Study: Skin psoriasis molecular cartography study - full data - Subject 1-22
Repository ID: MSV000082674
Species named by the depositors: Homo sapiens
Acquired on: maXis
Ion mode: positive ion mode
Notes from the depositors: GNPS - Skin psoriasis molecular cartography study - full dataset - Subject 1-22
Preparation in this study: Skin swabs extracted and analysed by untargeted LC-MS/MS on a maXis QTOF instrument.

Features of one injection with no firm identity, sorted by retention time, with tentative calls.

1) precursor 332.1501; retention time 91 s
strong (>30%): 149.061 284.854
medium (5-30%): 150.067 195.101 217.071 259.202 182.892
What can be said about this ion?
Ion formula probably C18H22NO5+. A better scan would help confirm this.
Fragment ions: 149.061 C9H9O2+ | 150.067 C9H10O2+• | 195.101 C11H15O3+

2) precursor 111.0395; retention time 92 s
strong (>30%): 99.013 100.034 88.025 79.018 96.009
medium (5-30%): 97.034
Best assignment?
No annotation.

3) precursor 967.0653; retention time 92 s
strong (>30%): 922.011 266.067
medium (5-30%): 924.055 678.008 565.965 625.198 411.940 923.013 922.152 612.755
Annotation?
Precursor loses HNCO to 924.055, C2H7N to 922.011.

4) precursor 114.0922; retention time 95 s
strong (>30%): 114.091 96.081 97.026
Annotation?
Ion C6H12NO+, likely [M+H]+ of C6H11NO; structure open. A better scan would help confirm this.
Fragment ions: 96.081 C6H10N+ loss of H2O | 114.091 C6H12NO+ (precursor)

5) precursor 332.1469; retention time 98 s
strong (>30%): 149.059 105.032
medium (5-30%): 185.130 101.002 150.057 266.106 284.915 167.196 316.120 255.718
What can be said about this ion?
Tentatively Diethylene glycol dibenzoate, O=C(OCCOCCOC(=O)c1ccccc1)c1ccccc1 or a related isomer (C18H18O5, [M+NH4]+). Some main peaks are unassigned, so the spectrum may be mixed.

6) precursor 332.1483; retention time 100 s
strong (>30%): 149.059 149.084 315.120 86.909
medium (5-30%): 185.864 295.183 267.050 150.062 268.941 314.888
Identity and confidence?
Ion formula probably C18H22NO5+.
Fragment ions: 149.059 C9H9O2+ | 149.084 C9H11NO+• | 315.120 C18H19O5+ loss of NH3

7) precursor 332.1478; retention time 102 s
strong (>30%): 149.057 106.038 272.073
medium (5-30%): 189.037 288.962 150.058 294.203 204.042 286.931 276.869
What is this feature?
Ion formula probably C18H22NO5+. A better scan would help confirm this. Some main peaks are unassigned, so the spectrum may be mixed.

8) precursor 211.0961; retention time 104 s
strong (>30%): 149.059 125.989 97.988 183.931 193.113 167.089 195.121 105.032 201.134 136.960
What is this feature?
Ion formula probably C11H15O4+. Some main peaks are unassigned, so the spectrum may be mixed.

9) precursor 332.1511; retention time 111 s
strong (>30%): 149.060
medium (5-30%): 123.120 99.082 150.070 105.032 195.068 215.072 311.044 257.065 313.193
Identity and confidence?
Ion formula probably C18H22NO5+. A better scan would help confirm this.
Fragment ions: 99.082 C6H11O+ | 149.060 C9H9O2+ | 195.068 C13H9NO+• | 215.072 C16H9N+•

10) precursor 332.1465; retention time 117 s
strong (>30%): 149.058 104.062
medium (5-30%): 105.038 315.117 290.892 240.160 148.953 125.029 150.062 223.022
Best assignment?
Ion formula probably C18H22NO5+. A better scan would help confirm this. Some main peaks are unassigned, so the spectrum may be mixed.

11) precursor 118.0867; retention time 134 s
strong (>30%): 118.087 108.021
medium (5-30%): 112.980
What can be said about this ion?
Ion formula probably C5H12NO2+. A better scan would help confirm this.

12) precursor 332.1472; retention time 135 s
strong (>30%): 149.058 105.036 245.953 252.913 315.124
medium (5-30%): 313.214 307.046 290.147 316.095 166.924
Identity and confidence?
Ion formula probably C18H22NO5+. A better scan would help confirm this. Some main peaks are unassigned, so the spectrum may be mixed.

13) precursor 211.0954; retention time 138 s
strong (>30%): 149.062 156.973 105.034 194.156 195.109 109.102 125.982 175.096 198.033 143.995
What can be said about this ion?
Ion formula probably C11H15O4+. A better scan would help confirm this. Some main peaks are unassigned, so the spectrum may be mixed.

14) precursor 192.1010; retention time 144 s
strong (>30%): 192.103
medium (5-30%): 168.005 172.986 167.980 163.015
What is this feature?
Ion formula probably C11H14NO2+. A better scan would help confirm this.

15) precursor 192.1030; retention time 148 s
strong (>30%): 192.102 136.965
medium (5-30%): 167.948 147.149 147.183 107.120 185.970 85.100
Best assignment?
Ion formula probably C11H14NO2+. A better scan would help confirm this. Some main peaks are unassigned, so the spectrum may be mixed.

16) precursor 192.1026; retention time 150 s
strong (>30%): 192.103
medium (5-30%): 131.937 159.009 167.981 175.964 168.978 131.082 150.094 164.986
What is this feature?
Ion formula probably C11H14NO2+. A better scan would help confirm this.

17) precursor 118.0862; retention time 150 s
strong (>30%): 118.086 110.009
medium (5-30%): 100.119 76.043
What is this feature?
Ion formula C5H12NO2+; adduct and structure open.

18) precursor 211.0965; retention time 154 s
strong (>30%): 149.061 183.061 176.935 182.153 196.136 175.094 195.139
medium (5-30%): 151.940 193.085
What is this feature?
Ion formula probably C11H15O4+. A better scan would help confirm this. Some main peaks are unassigned, so the spectrum may be mixed.

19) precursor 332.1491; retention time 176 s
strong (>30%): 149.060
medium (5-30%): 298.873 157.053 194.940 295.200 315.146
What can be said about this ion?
Ion formula probably C18H22NO5+.
Fragment ions: 149.060 C9H9O2+ | 157.053 C10H7NO+•

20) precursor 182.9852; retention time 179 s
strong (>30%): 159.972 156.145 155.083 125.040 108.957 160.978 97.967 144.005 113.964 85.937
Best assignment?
Likely inorganic or metal-containing ion. A better scan would help confirm this.

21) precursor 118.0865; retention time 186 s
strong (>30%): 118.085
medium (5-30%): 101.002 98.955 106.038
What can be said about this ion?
Ion formula probably C5H12NO2+.

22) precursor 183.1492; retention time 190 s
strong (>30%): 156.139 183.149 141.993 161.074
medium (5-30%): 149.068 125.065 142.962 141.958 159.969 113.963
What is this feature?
Ion formula C10H19N2O+; adduct and structure open. A better scan would help confirm this. Some main peaks are unassigned, so the spectrum may be mixed.

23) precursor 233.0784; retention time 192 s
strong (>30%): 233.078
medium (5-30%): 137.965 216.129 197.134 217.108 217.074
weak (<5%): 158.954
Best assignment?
Ion formula probably C11H14NaO4+. A better scan would help confirm this.

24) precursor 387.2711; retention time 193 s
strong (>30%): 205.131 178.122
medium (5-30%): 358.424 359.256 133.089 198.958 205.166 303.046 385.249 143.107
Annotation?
Ion formula probably C20H36N4NaO2+. A better scan would help confirm this.
Fragment ions: 143.107 C8H15O2+ | 178.122 C11H16NO+ | 205.131 C10H18N2NaO+ | 359.256 C19H34N3NaO2+•

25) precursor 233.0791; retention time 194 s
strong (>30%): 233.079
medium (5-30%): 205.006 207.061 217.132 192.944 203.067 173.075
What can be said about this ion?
Ion formula probably C11H14NaO4+. A better scan would help confirm this.

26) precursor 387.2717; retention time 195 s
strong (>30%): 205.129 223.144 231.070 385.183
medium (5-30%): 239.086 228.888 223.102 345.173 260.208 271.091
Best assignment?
Ion formula probably C20H36N4NaO2+. A better scan would help confirm this.

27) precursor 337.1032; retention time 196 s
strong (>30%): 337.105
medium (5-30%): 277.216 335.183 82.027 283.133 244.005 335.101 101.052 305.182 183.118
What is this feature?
Ion formula probably C18H18NaO5+. This ion alone may not settle the call.

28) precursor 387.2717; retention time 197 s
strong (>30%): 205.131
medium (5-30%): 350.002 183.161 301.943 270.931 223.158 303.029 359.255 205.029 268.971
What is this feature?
Ion formula probably C20H36N4NaO2+. A better scan would help confirm this.
Fragment ions: 183.161 C9H19N4+ | 205.131 C10H18N2NaO+ | 359.255 C19H34N3NaO2+•

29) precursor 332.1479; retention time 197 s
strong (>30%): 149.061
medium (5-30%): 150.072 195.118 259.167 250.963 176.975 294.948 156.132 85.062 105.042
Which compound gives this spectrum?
Ion formula probably C18H22NO5+. A better scan would help confirm this.

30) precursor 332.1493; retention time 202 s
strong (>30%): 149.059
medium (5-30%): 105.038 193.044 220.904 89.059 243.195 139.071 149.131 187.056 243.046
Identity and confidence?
Ion formula probably C18H22NO5+.

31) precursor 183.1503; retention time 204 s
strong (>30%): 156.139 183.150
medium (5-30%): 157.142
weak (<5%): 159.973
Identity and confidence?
Ion C10H19N2O+, likely [M+H]+ of C10H18N2O; structure open. A better scan would help confirm this.
Fragment ions: 156.139 C9H18NO+ loss of HCN | 183.150 C10H19N2O+ (precursor)

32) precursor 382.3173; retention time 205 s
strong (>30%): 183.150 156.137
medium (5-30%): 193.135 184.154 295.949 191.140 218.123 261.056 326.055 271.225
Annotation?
Ion formula probably C20H40N5O2+. This ion alone may not settle the call.

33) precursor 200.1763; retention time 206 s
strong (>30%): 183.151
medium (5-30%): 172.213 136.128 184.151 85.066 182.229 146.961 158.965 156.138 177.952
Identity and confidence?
Ion formula C10H22N3O+; adduct and structure open. A better scan would help confirm this.

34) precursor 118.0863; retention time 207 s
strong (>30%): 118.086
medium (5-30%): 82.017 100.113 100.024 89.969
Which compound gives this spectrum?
Ion formula probably C5H12NO2+.
